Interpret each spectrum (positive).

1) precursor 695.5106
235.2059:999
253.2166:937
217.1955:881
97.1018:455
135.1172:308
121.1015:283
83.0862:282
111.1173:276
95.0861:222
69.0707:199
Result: Ranked ion formulas (unconfirmed): C40H71O9+ (100% of fragment height). If right, neutral C40H70O9, [M+H]+. Under C40H71O9+: peaks explained: 253.2166 C16H29O2+, 235.2059 C16H27O+, 217.1955 C16H25+, 135.1172 C10H15+, 121.1015 C9H13+, 111.1173 C8H15+, 97.1018 C7H13+, 95.0861 C7H11+, 83.0862 C6H11+, 69.0707 C5H9+. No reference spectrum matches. Retention 794 s.

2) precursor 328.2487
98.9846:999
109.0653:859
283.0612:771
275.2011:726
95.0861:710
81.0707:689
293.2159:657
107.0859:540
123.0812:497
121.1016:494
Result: Ion C18H34NO4+, likely [M+NH4]+ of C18H30O4; structure open. Retention 937 s.
Peaks:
81.0707 C6H9+
95.0861 C7H11+
107.0859 C8H11+
109.0653 C7H9O+
121.1016 C9H13+
123.0812 C8H11O+
275.2011 C18H27O2+

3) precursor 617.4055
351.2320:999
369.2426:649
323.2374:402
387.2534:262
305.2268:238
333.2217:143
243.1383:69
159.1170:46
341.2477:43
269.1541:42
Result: Ion C36H57O8+, likely [M+H]+ of C36H56O8; structure open. Retention 770 s.
Structure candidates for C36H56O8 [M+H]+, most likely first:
CC(CCC(=O)O)C1CCC2C3C(=O)CC4CC(OC(=O)CCCCCCCCCCC(=O)O)CCC4(C)C3CC(=O)C12C (in silico) 0.17
none of these 0.83
Peaks:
159.1170 C12H15+
243.1383 C16H19O2+
269.1541 C18H21O2+
305.2268 C23H29+
323.2374 C23H31O+
333.2217 C24H29O+
341.2477 C23H33O2+
351.2320 C24H31O2+
369.2426 C24H33O3+
387.2534 C24H35O4+

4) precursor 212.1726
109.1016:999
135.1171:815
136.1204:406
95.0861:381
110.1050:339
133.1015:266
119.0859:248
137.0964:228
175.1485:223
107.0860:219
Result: Ion C13H23O2+, likely [M+H]+ of C13H22O2; structure open. The selected precursor is its M+1 isotope peak. Retention 736 s.

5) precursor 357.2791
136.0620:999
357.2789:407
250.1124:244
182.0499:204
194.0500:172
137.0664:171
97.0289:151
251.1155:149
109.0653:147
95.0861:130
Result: Tentative composition C24H37O2+. Much of the strong signal is not assigned to this ion. Retention 857 s.

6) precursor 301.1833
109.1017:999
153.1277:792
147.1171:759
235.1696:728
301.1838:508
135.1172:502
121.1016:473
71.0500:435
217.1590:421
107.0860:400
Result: Low-mass fragments fit 135.1172 C10H15+, 121.1016 C9H13+, 109.1017 C8H13+, 107.0860 C8H11+, 71.0500 C4H7O+. No confident formula. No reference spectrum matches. Retention 776 s.

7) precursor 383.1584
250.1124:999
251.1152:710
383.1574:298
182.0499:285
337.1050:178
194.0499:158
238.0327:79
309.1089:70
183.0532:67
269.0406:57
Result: Tentatively CSc1nc(NCC=C(C)C)c2ncn(C3OC(CO)C(O)C3O)c2n1 (C16H23N5O4S, [M+H]+). The selected precursor is its M+1 isotope peak. Retention 768 s.

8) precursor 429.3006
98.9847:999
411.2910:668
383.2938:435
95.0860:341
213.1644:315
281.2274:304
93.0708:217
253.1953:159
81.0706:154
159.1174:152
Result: Ion formula C27H41O4+; adduct and structure open. Retention 1007 s.
Structure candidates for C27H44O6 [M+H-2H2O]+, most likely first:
CC(CC=CC(CO)C(=O)O)C1CCC2C3C(O)CC4CC(O)CCC4(C)C3CC(O)C12C 0.14
CC(CC(=O)OCC=CCO)C1CCC2C3C(O)CC4CC(O)CCC4(C)C3CC(O)C12C (in silico) 0.04
none of these 0.82
Peaks:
81.0706 C6H9+
93.0708 C7H9+
95.0860 C7H11+
159.1174 C12H15+
213.1644 C16H21+
253.1953 C19H25+
281.2274 C21H29+
383.2938 C26H39O2+
411.2910 C27H39O3+

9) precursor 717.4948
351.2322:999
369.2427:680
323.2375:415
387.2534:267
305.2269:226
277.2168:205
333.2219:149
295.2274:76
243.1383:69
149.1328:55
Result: Ranked ion formulas (unconfirmed): C42H69O9+ (100% of fragment height). If right, neutral C42H68O9, [M+H]+. Under C42H69O9+: peaks explained: 387.2534 C24H35O4+, 369.2427 C24H33O3+, 351.2322 C24H31O2+, 333.2219 C24H29O+, 323.2375 C23H31O+, 305.2269 C23H29+, 295.2274 C18H31O3+, 277.2168 C18H29O2+, 243.1383 C16H19O2+, 149.1328 C11H17+. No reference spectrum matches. Retention 770 s.

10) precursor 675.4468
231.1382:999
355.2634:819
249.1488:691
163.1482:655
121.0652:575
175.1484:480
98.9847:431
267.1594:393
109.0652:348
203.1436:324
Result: Tentative composition C39H63O9+. Retention 842 s.
Peaks:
109.0652 C7H9O+
121.0652 C8H9O+
163.1482 C12H19+
175.1484 C13H19+
203.1436 C14H19O+
231.1382 C15H19O2+
249.1488 C15H21O3+
267.1594 C15H23O4+
355.2634 C24H35O2+

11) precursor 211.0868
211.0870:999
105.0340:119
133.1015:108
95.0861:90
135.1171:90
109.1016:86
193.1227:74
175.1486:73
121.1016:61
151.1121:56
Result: Tentative composition C13H11N2O+. The call may need more than this one scan. Retention 855 s.

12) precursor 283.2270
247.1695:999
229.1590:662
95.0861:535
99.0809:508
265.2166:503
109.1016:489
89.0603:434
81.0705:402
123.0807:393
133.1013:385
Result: Ion C17H31O3+, likely [M+H]+ of C17H30O3; structure open. Retention 899 s.
Peaks:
81.0705 C6H9+
95.0861 C7H11+
99.0809 C6H11O+
109.1016 C8H13+
123.0807 C8H11O+
133.1013 C10H13+
265.2166 C17H29O2+

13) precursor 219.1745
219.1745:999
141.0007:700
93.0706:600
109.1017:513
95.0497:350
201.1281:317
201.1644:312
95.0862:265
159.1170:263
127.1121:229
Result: Ion formula C15H23O+; adduct and structure open. Retention 878 s.
Peaks:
93.0706 C7H9+
95.0497 C6H7O+
95.0862 C7H11+
109.1017 C8H13+
127.1121 C8H15O+
159.1170 C12H15+
201.1644 C15H21+
219.1745 C15H23O+ (precursor)

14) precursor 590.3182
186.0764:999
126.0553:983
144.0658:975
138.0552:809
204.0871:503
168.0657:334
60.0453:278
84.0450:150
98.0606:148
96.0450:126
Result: Tentative composition C28H48NO12+. Retention 904 s.
Peaks:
60.0453 C2H6NO+
84.0450 C4H6NO+
96.0450 C5H6NO+
98.0606 C5H8NO+
126.0553 C6H8NO2+
138.0552 C7H8NO2+
144.0658 C6H10NO3+
168.0657 C8H10NO3+
186.0764 C8H12NO4+
204.0871 C8H14NO5+

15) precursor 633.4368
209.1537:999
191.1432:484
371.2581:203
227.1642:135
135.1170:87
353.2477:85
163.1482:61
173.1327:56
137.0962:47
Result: Ranked ion formulas (unconfirmed): C37H61O8+ (98% of fragment height). If right, neutral C37H60O8, [M+H]+. Under C37H61O8+: assigned ions: 371.2581 C24H35O3+, 353.2477 C24H33O2+, 227.1642 C13H23O3+, 209.1537 C13H21O2+, 191.1432 C13H19O+, 173.1327 C13H17+, 163.1482 C12H19+, 137.0962 C9H13O+, 135.1170 C10H15+. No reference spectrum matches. Retention 844 s.

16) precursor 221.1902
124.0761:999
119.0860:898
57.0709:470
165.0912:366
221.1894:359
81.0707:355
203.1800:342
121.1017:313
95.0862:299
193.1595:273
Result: Ion C15H25O+, likely [M+H]+ of C15H24O; structure open. Retention 956 s.
Peaks:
57.0709 C4H9+
81.0707 C6H9+
95.0862 C7H11+
119.0860 C9H11+
121.1017 C9H13+
193.1595 C13H21O+
203.1800 C15H23+
221.1894 C15H25O+ (precursor)

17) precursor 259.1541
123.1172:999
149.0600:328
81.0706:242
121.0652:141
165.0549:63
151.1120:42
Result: Tentative composition C13H23O5+. Retention 814 s.
Peaks:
81.0706 C6H9+
121.0652 C8H9O+
123.1172 C9H15+
151.1120 C10H15O+

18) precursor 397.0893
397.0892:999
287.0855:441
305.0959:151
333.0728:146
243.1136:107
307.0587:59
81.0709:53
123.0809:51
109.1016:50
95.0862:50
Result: Precursor loses CH2O2 + H2O to 333.0728. Ranked ion formulas (unconfirmed): C17H21N2O5S2+ (100% of fragment height). If right, neutral C17H20N2O5S2, [M+H]+. Under C17H21N2O5S2+: assigned ions: 333.0728 C16H17N2O2S2+, 307.0587 C14H15N2O2S2+, 305.0959 C15H17N2O3S+, 287.0855 C15H15N2O2S+, 243.1136 C14H15N2O2+, 123.0809 C8H11O+, 109.1016 C8H13+, 95.0862 C7H11+, 81.0709 C6H9+. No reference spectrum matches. Retention 931 s.

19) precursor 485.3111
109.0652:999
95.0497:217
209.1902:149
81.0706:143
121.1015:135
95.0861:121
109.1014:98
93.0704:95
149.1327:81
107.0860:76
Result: Tentative composition C26H45O8+. Retention 803 s.
Peaks:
81.0706 C6H9+
93.0704 C7H9+
95.0497 C6H7O+
95.0861 C7H11+
107.0860 C8H11+
109.0652 C7H9O+
109.1014 C8H13+
121.1015 C9H13+
149.1327 C11H17+
209.1902 C14H25O+

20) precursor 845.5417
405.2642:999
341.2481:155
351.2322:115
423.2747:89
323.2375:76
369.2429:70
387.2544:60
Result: Tentative composition C48H77O12+. Retention 832 s.
Peaks:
323.2375 C23H31O+
341.2481 C23H33O2+
351.2322 C24H31O2+
369.2429 C24H33O3+
387.2544 C24H35O4+
405.2642 C24H37O5+
423.2747 C24H39O6+

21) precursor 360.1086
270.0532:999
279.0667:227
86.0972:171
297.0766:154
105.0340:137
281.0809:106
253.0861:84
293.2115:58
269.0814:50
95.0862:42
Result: Tentative composition C18H18NO7+. Retention 1021 s.
Peaks:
95.0862 C7H11+
105.0340 C7H5O+
253.0861 C16H13O3+
269.0814 C16H13O4+
270.0532 C15H10O5+•
279.0667 C17H11O4+
281.0809 C17H13O4+
297.0766 C17H13O5+

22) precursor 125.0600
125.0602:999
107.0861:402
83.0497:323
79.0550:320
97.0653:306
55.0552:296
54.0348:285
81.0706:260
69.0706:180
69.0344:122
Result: Ion formula C7H9O2+; adduct and structure open. Retention 937 s.
Peaks:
55.0552 C4H7+
69.0344 C4H5O+
69.0706 C5H9+
79.0550 C6H7+
81.0706 C6H9+
83.0497 C5H7O+
97.0653 C6H9O+
125.0602 C7H9O2+ (precursor)

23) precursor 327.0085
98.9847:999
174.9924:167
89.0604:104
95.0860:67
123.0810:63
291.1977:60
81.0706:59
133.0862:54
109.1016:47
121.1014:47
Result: Ion formula C9H19Cl3O4P+; adduct and structure open. Retention 905 s.

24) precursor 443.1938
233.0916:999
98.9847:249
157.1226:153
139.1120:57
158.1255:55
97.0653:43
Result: Tentative composition C16H38NaO8P2+. Another ion of the same compound would help confirm this. Retention 1003 s.
Peaks:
97.0653 C6H9O+
139.1120 C9H15O+
157.1226 C9H17O2+
233.0916 C8H19NaO4P+

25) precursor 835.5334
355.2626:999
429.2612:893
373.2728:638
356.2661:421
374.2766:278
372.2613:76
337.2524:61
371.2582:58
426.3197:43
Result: Tentative composition C48H76NaO10+. Another ion of the same compound would help confirm this. Retention 845 s.
Peaks:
373.2728 C22H38NaO3+

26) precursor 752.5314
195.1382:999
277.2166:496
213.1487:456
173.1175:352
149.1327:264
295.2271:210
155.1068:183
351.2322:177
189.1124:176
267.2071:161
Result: Tentative composition C42H74NO10+. Retention 771 s.
Structure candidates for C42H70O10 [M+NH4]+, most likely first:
17-Epi-deoxy(O-8)-salinomycin, CCC(C(=O)O)C1CCC(C)C(C(C)C(O)C(C)C(=O)C(CC)C2OC3(C=CCC4(CCC(C)(C5CCC(O)(CC)C(C)O5)O4)O3)C(C)CC2C)O1 0.24
CCC(C=O)C1CCC(C)C(C(C)C(O)C(C)C(=O)C(CC)C2OC3(C=CC(O)C4(CCC(C)(C5CCC(O)(CC)C(C)O5)O4)O3)C(C)CC2C)O1 0.08
CCC(CC(C)C(O)C(C)C1OC(C(CC)C(=O)O)CCC1C)C1OC2(C=CC(=O)C3(CCC(C)(C4CCC(O)(CC)C(C)O4)O3)O2)C(C)CC1C 0.05
CCC1CCC(C2(C)CCC3(O2)OC2(CCC3=O)OC(C(CC)C(=O)C(C)C(O)C(C)C3OC(C(CC)C(=O)O)CCC3C)C(C)CC2C)OC1C 0.04
CCC(C(=O)O)C1CCC(C)C(C(C)CC(C)C(=O)C(CC)C2OC3(OC4(C=CC3O)CCC(C)(C3CCC(O)(CC)C(C)O3)O4)C(C)CC2C)O1 0.03
none of these 0.56
Peaks:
149.1327 C11H17+
155.1068 C9H15O2+
173.1175 C9H17O3+
189.1124 C9H17O4+
195.1382 C12H19O2+
213.1487 C12H21O3+
277.2166 C18H29O2+
295.2271 C18H31O3+
351.2322 C24H31O2+

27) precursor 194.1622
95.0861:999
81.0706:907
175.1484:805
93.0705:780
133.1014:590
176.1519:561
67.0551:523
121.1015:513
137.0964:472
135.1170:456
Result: Ion formula C13H21O+; adduct and structure open. The selected precursor is its M+1 isotope peak. Retention 780 s.

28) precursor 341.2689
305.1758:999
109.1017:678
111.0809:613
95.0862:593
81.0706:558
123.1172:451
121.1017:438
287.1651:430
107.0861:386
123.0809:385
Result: Ion formula C20H37O4+; adduct and structure open. Retention 792 s.
Peaks:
81.0706 C6H9+
95.0862 C7H11+
107.0861 C8H11+
109.1017 C8H13+
111.0809 C7H11O+
121.1017 C9H13+
123.0809 C8H11O+
123.1172 C9H15+

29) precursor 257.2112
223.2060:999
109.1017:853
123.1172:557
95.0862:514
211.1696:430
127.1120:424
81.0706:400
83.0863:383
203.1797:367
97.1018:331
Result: Ion C15H29O3+, likely [M+H]+ of C15H28O3; structure open. Retention 896 s.
Peaks:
81.0706 C6H9+
83.0863 C6H11+
95.0862 C7H11+
97.1018 C7H13+
109.1017 C8H13+
123.1172 C9H15+
127.1120 C8H15O+
203.1797 C15H23+
211.1696 C13H23O2+

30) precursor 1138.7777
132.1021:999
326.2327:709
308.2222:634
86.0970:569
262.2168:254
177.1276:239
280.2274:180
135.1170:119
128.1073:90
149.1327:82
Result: Low-mass fragments fit 149.1327 C11H17+, 135.1170 C10H15+, 86.0970 C5H12N+. Commonly read as 86.0970 (leucine or isoleucine immonium), though other structures fit. No confident formula. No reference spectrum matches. Retention 798 s.

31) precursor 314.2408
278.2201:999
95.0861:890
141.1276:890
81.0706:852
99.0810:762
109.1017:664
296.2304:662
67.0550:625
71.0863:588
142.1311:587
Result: Ion formula C18H33O4+; adduct and structure open. The selected precursor is its M+1 isotope peak. Retention 838 s.

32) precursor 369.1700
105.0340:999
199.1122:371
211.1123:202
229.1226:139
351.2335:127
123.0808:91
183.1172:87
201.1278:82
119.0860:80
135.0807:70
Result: Tentative composition C22H25O5+. Retention 816 s.
Peaks:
105.0340 C7H5O+
119.0860 C9H11+
123.0808 C8H11O+
135.0807 C9H11O+
183.1172 C14H15+
199.1122 C14H15O+
201.1278 C14H17O+
211.1123 C15H15O+
229.1226 C15H17O2+

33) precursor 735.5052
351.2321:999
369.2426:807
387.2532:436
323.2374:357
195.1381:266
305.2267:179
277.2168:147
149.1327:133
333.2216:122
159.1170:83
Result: Ranked ion formulas (unconfirmed): C42H71O10+ (100% of fragment height). If right, neutral C42H70O10, [M+H]+. Under C42H71O10+: peaks explained: 387.2532 C24H35O4+, 369.2426 C24H33O3+, 351.2321 C24H31O2+, 333.2216 C24H29O+, 323.2374 C23H31O+, 305.2267 C23H29+, 277.2168 C18H29O2+, 195.1381 C12H19O2+, 159.1170 C12H15+, 149.1327 C11H17+. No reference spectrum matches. Retention 771 s.

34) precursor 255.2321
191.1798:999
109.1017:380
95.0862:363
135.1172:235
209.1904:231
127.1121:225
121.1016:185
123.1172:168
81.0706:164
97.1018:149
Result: Ion formula C16H31O2+; adduct and structure open. A better scan would help confirm this. Retention 993 s.
Peaks:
81.0706 C6H9+
95.0862 C7H11+
97.1018 C7H13+
109.1017 C8H13+
121.1016 C9H13+
123.1172 C9H15+
127.1121 C8H15O+
135.1172 C10H15+
191.1798 C14H23+
209.1904 C14H25O+

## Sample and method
Sample origin: Mus musculus
Acquired on: Q-Exactive
Study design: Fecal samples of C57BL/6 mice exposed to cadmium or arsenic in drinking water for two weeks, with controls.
This injection: strain: C57BL/6; time: 2 weeks exposure; method: nanoLC Q-Exactive positive DDA; medium: drinking water; material: feces
Study: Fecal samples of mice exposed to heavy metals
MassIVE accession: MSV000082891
